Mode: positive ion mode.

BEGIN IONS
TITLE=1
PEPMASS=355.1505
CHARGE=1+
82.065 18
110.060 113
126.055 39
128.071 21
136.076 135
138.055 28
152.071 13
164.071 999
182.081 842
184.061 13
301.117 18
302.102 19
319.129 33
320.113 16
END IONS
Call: Best ion formula, uncertain: C16H23N2O7+. This ion alone may not settle the call. (p = 0.89). RT = 32 s.
Annotated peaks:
- 110.060 C6H8NO+
- 136.076 C8H10NO+
- 164.071 C9H10NO2+
- 182.081 C9H12NO3+

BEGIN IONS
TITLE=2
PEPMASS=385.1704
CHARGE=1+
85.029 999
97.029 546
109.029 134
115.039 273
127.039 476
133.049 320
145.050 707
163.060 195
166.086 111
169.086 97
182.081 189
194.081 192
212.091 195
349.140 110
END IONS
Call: Best ion formula, uncertain: C15H29O11+. A better scan would help confirm this. (p = 0.80). RT = 32 s.
Annotated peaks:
- 85.029 C4H5O2+
- 97.029 C5H5O2+
- 109.029 C6H5O2+
- 115.039 C5H7O3+
- 127.039 C6H7O3+
- 133.049 C5H9O4+
- 145.050 C6H9O4+
- 163.060 C6H11O5+
- 169.086 C9H13O3+

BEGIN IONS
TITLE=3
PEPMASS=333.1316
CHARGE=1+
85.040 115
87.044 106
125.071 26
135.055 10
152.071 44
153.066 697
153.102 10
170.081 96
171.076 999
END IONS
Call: By mass alone: 171.076 C7H11N2O3+, 87.044 C4H7O2+, 85.040 C3H5N2O+. Candidate ion formulas, none certain: C14H17N6O4+ 0.13. RT = 33 s

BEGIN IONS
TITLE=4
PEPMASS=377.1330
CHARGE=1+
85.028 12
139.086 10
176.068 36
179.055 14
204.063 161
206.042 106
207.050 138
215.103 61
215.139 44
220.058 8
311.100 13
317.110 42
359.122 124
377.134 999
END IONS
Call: Precursor loses H2O to 359.122. By mass alone: 85.028 C4H5O2+. Candidate ion formulas, none certain: C16H22N2NaO7+ 0.47. RT = 34 s

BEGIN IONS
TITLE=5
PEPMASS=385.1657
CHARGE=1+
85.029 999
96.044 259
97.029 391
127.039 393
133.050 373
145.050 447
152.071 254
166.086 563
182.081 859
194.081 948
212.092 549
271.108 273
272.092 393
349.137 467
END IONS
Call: By mass alone: 152.071 C8H10NO2+, 133.050 C5H9O4+, 127.039 C6H7O3+, 97.029 C5H5O2+, 96.044 C5H6NO+, 85.029 C4H5O2+. RT = 35 s

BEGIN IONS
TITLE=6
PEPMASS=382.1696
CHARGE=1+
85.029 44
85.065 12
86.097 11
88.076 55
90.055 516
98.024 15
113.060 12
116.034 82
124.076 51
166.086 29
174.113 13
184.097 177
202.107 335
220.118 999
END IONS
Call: [M+H]+ of C15H27NO10; a weak lead is CC(C)(COC1OC(CO)C(O)C(O)C1O)C(O)C(=O)NCCC(=O)O or something close to it. Class: Fatty Acyls. (p = 0.68). RT = 36 s.
Possible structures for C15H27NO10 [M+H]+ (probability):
- CC(C)(COC1OC(CO)C(O)C(O)C1O)C(O)C(=O)NCCC(=O)O, p=23%
- other, p=77%
Annotated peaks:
- 85.029 C4H5O2+
- 88.076 C4H10NO+
- 90.055 C3H8NO2+
- 116.034 C4H6NO3+
- 124.076 C7H10NO+
- 184.097 C9H14NO3+
- 202.107 C9H16NO4+
- 220.118 C9H18NO5+

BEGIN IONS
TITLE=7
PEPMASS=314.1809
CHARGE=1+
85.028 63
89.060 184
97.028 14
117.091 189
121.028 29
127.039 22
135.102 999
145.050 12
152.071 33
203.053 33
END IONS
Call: Best ion formula, uncertain: C12H28NO8+. (p = 0.60). RT = 38 s.
Annotated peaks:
- 85.028 C4H5O2+
- 89.060 C4H9O2+
- 117.091 C6H13O2+
- 135.102 C6H15O3+

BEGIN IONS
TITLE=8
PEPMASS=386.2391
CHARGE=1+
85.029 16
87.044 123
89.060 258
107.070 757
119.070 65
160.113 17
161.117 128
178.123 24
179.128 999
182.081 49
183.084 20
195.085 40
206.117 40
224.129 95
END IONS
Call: By mass alone: 161.117 C8H17O3+, 119.070 C5H11O3+, 107.070 C4H11O3+, 89.060 C4H9O2+, 87.044 C4H7O2+. Possible markers: 89.060 (polyethylene glycol unit). Candidate ion formulas, none certain: C16H36NO9+ 0.37. RT = 38 s

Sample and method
Source: Cucumis melo
Mass spectrometer: Q Exactive
Treatment: Bacillus FZB42
Material: leaf 6
Title: bacterized plants
